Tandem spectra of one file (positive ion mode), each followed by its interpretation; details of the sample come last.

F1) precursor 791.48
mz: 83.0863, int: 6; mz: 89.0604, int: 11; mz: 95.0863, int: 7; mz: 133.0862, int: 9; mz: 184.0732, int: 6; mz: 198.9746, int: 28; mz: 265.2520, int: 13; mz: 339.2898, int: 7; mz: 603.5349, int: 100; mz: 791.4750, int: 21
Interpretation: Fragments with one fitting formula: 133.0862 C6H13O3+, 95.0863 C7H11+, 89.0604 C4H9O2+, 83.0863 C6H11+. No confident formula. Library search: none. RT 1141 s.

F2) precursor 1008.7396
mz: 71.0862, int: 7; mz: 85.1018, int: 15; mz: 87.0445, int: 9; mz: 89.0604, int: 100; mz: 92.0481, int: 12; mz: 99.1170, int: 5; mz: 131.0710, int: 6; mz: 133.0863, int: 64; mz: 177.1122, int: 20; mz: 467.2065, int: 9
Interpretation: Fragments with one fitting formula: 133.0863 C6H13O3+, 131.0710 C6H11O3+, 89.0604 C4H9O2+, 87.0445 C4H7O2+, 85.1018 C6H13+, 71.0862 C5H11+. Possible markers: 133.0863 (polyethylene glycol unit), 89.0604 (polyethylene glycol unit). No confident formula. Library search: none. RT 1141 s.

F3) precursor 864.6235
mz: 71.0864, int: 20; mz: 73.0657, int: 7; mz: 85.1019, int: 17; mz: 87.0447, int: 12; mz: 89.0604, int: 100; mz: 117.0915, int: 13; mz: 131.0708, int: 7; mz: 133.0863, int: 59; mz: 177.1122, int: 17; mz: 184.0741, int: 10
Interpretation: Fragments with one fitting formula: 133.0863 C6H13O3+, 131.0708 C6H11O3+, 117.0915 C6H13O2+, 89.0604 C4H9O2+, 87.0447 C4H7O2+, 85.1019 C6H13+, 73.0657 C4H9O+, 71.0864 C5H11+. Possible markers: 133.0863 (polyethylene glycol unit), 89.0604 (polyethylene glycol unit). No confident formula. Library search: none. RT 1143 s.

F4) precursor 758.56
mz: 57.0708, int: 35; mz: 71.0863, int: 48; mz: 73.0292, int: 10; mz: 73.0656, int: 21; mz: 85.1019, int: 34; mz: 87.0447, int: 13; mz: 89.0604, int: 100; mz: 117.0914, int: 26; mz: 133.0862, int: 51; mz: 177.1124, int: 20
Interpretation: Fragments with one fitting formula: 133.0862 C6H13O3+, 117.0914 C6H13O2+, 89.0604 C4H9O2+, 87.0447 C4H7O2+, 85.1019 C6H13+, 73.0656 C4H9O+, 73.0292 C3H5O2+, 71.0863 C5H11+. Possible markers: 133.0862 (polyethylene glycol unit), 89.0604 (polyethylene glycol unit). No confident formula. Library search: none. RT 1144 s.

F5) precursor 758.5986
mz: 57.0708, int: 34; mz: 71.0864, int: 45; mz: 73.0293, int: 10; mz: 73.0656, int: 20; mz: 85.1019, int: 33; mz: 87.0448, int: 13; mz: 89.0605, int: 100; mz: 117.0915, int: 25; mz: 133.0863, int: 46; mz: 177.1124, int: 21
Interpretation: Fragments with one fitting formula: 133.0863 C6H13O3+, 117.0915 C6H13O2+, 89.0605 C4H9O2+, 87.0448 C4H7O2+, 85.1019 C6H13+, 73.0656 C4H9O+, 73.0293 C3H5O2+, 71.0864 C5H11+. Possible markers: 133.0863 (polyethylene glycol unit), 89.0605 (polyethylene glycol unit). No confident formula. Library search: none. RT 1144 s.

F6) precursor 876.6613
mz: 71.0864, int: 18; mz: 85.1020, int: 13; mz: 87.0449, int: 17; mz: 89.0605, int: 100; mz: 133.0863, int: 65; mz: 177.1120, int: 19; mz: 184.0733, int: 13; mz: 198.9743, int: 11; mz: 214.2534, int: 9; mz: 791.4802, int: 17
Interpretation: Fragments with one fitting formula: 133.0863 C6H13O3+, 89.0605 C4H9O2+, 87.0449 C4H7O2+, 85.1020 C6H13+, 71.0864 C5H11+. Possible markers: 133.0863 (polyethylene glycol unit), 89.0605 (polyethylene glycol unit). No confident formula. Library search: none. RT 1144 s.

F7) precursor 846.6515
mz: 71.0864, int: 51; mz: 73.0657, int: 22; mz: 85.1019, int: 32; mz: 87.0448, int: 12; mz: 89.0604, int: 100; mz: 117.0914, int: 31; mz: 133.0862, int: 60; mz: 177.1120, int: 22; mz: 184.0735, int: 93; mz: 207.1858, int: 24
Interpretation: Fragments with one fitting formula: 133.0862 C6H13O3+, 117.0914 C6H13O2+, 89.0604 C4H9O2+, 87.0448 C4H7O2+, 85.1019 C6H13+, 73.0657 C4H9O+, 71.0864 C5H11+. Possible markers: 133.0862 (polyethylene glycol unit), 89.0604 (polyethylene glycol unit). No confident formula. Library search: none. RT 1146 s.

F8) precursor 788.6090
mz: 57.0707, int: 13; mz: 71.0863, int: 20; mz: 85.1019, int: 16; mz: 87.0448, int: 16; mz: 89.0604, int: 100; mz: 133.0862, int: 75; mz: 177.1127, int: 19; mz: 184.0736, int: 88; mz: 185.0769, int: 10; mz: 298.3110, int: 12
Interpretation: Fragments with one fitting formula: 133.0862 C6H13O3+, 89.0604 C4H9O2+, 87.0448 C4H7O2+, 85.1019 C6H13+, 71.0863 C5H11+, 57.0707 C4H9+. Possible markers: 133.0862 (polyethylene glycol unit), 89.0604 (polyethylene glycol unit). No confident formula. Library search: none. RT 1148 s.

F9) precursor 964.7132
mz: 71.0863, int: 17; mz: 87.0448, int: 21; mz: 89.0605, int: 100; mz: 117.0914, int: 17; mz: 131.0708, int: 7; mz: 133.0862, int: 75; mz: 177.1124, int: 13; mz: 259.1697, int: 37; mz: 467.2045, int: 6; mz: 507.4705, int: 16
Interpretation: Fragments with one fitting formula: 133.0862 C6H13O3+, 131.0708 C6H11O3+, 117.0914 C6H13O2+, 89.0605 C4H9O2+, 87.0448 C4H7O2+, 71.0863 C5H11+. Possible markers: 133.0862 (polyethylene glycol unit), 89.0605 (polyethylene glycol unit). No confident formula. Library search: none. RT 1148 s.

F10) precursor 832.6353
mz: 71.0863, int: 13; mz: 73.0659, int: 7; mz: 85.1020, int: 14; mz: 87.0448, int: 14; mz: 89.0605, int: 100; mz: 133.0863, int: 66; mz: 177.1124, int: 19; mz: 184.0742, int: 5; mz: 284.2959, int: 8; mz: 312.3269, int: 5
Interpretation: Fragments with one fitting formula: 133.0863 C6H13O3+, 89.0605 C4H9O2+, 87.0448 C4H7O2+, 85.1020 C6H13+, 71.0863 C5H11+. Possible markers: 133.0863 (polyethylene glycol unit), 89.0605 (polyethylene glycol unit). No confident formula. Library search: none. RT 1150 s.

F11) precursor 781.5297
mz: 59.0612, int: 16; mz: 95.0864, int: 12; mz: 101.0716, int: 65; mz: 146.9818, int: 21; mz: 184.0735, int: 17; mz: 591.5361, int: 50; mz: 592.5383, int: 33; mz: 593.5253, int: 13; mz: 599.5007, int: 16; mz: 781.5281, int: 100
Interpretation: Fragments with one fitting formula: 101.0716 C4H9N2O+, 95.0864 C7H11+, 59.0612 C2H7N2+. No confident formula. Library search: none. RT 1154 s.

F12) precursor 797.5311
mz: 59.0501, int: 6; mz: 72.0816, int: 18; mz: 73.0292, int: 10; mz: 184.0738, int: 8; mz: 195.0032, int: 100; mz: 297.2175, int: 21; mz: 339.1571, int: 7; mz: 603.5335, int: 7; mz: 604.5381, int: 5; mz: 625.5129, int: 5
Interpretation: Fragments with one fitting formula: 73.0292 C3H5O2+, 72.0816 C4H10N+, 59.0501 C3H7O+. No confident formula. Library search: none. RT 1156 s.

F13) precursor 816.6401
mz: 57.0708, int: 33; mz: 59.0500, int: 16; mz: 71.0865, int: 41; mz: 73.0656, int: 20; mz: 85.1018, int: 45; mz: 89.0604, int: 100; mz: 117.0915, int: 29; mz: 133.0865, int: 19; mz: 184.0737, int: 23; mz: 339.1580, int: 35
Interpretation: Fragments with one fitting formula: 133.0865 C6H13O3+, 117.0915 C6H13O2+, 89.0604 C4H9O2+, 85.1018 C6H13+, 73.0656 C4H9O+, 59.0500 C3H7O+. Possible markers: 133.0865 (polyethylene glycol unit), 89.0604 (polyethylene glycol unit). No confident formula. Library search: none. RT 1156 s.

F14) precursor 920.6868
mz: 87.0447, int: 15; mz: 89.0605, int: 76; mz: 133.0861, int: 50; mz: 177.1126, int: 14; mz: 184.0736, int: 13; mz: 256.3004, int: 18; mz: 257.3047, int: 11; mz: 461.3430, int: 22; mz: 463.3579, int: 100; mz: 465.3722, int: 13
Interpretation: Fragments with one fitting formula: 133.0861 C6H13O3+, 89.0605 C4H9O2+, 87.0447 C4H7O2+. Possible markers: 133.0861 (polyethylene glycol unit), 89.0605 (polyethylene glycol unit). No confident formula. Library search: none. RT 1159 s.

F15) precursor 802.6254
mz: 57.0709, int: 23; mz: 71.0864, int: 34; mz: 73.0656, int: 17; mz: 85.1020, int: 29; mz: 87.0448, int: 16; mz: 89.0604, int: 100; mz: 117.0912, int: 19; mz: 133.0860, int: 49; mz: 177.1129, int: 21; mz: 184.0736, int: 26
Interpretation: Fragments with one fitting formula: 117.0912 C6H13O2+, 89.0604 C4H9O2+, 87.0448 C4H7O2+, 85.1020 C6H13+, 73.0656 C4H9O+, 71.0864 C5H11+. Possible markers: 89.0604 (polyethylene glycol unit). No confident formula. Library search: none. RT 1164 s.

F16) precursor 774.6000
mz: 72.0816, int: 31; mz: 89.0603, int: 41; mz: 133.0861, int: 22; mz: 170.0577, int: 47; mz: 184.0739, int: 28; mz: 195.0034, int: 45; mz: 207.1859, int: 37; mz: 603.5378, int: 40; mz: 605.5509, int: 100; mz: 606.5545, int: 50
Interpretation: Fragments with one fitting formula: 133.0861 C6H13O3+, 89.0603 C4H9O2+, 72.0816 C4H10N+. Possible markers: 133.0861 (polyethylene glycol unit), 89.0603 (polyethylene glycol unit). No confident formula. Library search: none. RT 1168 s.

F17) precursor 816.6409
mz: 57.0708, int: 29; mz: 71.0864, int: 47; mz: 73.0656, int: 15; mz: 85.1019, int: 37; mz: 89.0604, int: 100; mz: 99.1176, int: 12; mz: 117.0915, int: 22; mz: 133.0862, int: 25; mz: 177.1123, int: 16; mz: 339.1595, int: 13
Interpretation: Fragments with one fitting formula: 133.0862 C6H13O3+, 117.0915 C6H13O2+, 99.1176 C7H15+, 89.0604 C4H9O2+, 85.1019 C6H13+, 73.0656 C4H9O+, 71.0864 C5H11+. Possible markers: 133.0862 (polyethylene glycol unit), 89.0604 (polyethylene glycol unit). No confident formula. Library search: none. RT 1178 s.

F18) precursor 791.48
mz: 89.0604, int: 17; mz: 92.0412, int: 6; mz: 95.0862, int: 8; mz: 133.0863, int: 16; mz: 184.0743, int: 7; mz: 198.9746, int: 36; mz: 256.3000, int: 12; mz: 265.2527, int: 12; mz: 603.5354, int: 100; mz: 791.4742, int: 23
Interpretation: Fragments with one fitting formula: 133.0863 C6H13O3+, 95.0862 C7H11+, 89.0604 C4H9O2+. Possible markers: 133.0863 (polyethylene glycol unit), 89.0604 (polyethylene glycol unit). No confident formula. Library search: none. RT 1179 s.

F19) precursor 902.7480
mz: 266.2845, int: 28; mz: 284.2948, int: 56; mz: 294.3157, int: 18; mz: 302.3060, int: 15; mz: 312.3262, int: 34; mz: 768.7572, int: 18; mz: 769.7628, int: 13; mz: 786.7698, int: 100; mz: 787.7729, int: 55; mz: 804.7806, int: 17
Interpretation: No confident formula. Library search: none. RT 1180 s.

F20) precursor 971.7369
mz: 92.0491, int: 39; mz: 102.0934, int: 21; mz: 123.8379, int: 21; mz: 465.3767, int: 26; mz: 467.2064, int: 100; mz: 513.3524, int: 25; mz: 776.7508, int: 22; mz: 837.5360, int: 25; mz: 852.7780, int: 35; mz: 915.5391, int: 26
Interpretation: Fragments with one fitting formula: 92.0491 C6H6N+. No confident formula. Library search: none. RT 1181 s.

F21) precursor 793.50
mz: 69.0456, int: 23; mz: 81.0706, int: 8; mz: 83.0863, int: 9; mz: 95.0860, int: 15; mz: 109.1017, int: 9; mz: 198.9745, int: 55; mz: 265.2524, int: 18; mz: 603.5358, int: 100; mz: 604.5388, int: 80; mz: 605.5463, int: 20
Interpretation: Fragments with one fitting formula: 109.1017 C8H13+, 95.0860 C7H11+, 83.0863 C6H11+, 81.0706 C6H9+, 69.0456 C3H5N2+. No confident formula. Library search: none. RT 1185 s.

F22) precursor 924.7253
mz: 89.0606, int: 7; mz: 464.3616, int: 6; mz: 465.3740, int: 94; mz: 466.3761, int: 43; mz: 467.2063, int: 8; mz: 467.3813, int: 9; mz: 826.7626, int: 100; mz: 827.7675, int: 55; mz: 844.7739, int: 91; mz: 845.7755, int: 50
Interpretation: Fragments with one fitting formula: 89.0606 C4H9O2+. No confident formula. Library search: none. RT 1190 s.

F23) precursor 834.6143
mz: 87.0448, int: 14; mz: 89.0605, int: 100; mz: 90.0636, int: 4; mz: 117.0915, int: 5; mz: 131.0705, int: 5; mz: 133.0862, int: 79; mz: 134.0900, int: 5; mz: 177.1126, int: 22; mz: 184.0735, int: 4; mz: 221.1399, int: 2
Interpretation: Fragments with one fitting formula: 133.0862 C6H13O3+, 131.0705 C6H11O3+, 89.0605 C4H9O2+, 87.0448 C4H7O2+. Possible markers: 133.0862 (polyethylene glycol unit), 89.0605 (polyethylene glycol unit). No confident formula. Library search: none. RT 1194 s.

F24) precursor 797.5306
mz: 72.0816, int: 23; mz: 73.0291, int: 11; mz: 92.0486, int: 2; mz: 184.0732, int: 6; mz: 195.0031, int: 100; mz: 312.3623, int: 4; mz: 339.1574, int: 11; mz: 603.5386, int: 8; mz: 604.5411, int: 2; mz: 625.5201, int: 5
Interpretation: Fragments with one fitting formula: 73.0291 C3H5O2+, 72.0816 C4H10N+. No confident formula. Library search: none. RT 1195 s.

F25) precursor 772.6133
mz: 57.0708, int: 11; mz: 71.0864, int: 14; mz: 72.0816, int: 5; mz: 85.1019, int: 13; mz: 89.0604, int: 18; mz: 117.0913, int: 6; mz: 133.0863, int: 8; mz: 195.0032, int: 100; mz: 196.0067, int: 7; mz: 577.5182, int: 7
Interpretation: Fragments with one fitting formula: 133.0863 C6H13O3+, 117.0913 C6H13O2+, 89.0604 C4H9O2+, 85.1019 C6H13+, 72.0816 C4H10N+, 71.0864 C5H11+, 57.0708 C4H9+. Possible markers: 89.0604 (polyethylene glycol unit). No confident formula. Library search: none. RT 1196 s.

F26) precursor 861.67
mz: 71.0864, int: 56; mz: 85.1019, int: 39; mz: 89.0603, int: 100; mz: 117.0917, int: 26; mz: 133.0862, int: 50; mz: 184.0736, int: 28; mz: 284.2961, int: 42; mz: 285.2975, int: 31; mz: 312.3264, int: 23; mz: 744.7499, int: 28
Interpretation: Fragments with one fitting formula: 133.0862 C6H13O3+, 117.0917 C6H13O2+, 89.0603 C4H9O2+, 85.1019 C6H13+, 71.0864 C5H11+. Possible markers: 133.0862 (polyethylene glycol unit), 89.0603 (polyethylene glycol unit). No confident formula. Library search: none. RT 1200 s.

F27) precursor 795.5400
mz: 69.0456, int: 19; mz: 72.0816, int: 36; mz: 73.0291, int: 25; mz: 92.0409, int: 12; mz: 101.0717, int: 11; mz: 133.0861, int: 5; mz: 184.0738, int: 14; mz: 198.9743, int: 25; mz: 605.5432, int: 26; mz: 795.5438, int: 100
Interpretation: Fragments with one fitting formula: 101.0717 C4H9N2O+, 73.0291 C3H5O2+, 72.0816 C4H10N+, 69.0456 C3H5N2+. No confident formula. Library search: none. RT 1202 s.

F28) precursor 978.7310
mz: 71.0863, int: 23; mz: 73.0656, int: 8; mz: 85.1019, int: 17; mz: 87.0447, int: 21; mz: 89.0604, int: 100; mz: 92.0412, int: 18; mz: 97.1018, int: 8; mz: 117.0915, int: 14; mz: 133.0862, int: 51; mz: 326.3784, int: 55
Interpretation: Fragments with one fitting formula: 133.0862 C6H13O3+, 117.0915 C6H13O2+, 97.1018 C7H13+, 89.0604 C4H9O2+, 87.0447 C4H7O2+, 85.1019 C6H13+, 73.0656 C4H9O+, 71.0863 C5H11+. Possible markers: 133.0862 (polyethylene glycol unit), 89.0604 (polyethylene glycol unit). No confident formula. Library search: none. RT 1204 s.

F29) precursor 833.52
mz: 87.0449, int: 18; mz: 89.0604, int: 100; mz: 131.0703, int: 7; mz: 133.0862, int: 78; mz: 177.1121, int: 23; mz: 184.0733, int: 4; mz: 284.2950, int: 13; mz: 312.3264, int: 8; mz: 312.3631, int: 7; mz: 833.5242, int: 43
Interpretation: Fragments with one fitting formula: 133.0862 C6H13O3+, 89.0604 C4H9O2+, 87.0449 C4H7O2+. Possible markers: 133.0862 (polyethylene glycol unit), 89.0604 (polyethylene glycol unit). No confident formula. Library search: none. RT 1205 s.

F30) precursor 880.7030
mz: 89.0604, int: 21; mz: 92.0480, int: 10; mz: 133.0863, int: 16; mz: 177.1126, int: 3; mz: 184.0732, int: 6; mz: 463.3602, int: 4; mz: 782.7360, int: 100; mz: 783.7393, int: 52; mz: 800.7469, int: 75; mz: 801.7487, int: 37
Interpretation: Fragments with one fitting formula: 133.0863 C6H13O3+, 89.0604 C4H9O2+. Possible markers: 133.0863 (polyethylene glycol unit), 89.0604 (polyethylene glycol unit). No confident formula. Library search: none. RT 1206 s.

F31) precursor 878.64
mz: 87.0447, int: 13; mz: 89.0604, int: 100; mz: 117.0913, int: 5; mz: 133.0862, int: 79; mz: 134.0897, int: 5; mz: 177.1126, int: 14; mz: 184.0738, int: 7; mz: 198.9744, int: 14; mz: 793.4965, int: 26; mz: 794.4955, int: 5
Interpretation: Fragments with one fitting formula: 133.0862 C6H13O3+, 89.0604 C4H9O2+, 87.0447 C4H7O2+. Possible markers: 133.0862 (polyethylene glycol unit), 89.0604 (polyethylene glycol unit). No confident formula. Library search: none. RT 1207 s.

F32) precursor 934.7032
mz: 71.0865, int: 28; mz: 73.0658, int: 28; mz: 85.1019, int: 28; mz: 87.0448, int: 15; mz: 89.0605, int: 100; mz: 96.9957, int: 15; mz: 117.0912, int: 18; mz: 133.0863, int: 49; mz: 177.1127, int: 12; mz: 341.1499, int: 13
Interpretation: Fragments with one fitting formula: 133.0863 C6H13O3+, 117.0912 C6H13O2+, 89.0605 C4H9O2+, 87.0448 C4H7O2+, 85.1019 C6H13+, 71.0865 C5H11+. Possible markers: 133.0863 (polyethylene glycol unit), 89.0605 (polyethylene glycol unit). No confident formula. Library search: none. RT 1212 s.

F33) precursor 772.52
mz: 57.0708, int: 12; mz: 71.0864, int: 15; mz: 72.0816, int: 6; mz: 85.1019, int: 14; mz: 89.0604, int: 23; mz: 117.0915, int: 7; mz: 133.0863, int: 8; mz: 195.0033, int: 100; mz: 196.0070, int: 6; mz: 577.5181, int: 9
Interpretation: Fragments with one fitting formula: 133.0863 C6H13O3+, 117.0915 C6H13O2+, 89.0604 C4H9O2+, 85.1019 C6H13+, 72.0816 C4H10N+, 71.0864 C5H11+. Possible markers: 89.0604 (polyethylene glycol unit). No confident formula. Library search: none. RT 1212 s.

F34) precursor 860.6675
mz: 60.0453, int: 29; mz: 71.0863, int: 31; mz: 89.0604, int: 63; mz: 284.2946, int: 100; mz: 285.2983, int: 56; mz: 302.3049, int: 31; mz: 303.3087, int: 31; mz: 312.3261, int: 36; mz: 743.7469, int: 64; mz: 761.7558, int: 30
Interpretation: Fragments with one fitting formula: 89.0604 C4H9O2+, 71.0863 C5H11+, 60.0453 C2H6NO+. Possible markers: 89.0604 (polyethylene glycol unit). No confident formula. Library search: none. RT 1214 s.

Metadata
Organism: Nostoc punctiforme
Acquired on: Q Exactive
Preparation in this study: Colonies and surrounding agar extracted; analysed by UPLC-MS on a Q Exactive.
Genotype: wild type
Strain: ATCC 29133 (PCC 73102)
Dataset: Nostoc punctiforme ATCC 29133
Repository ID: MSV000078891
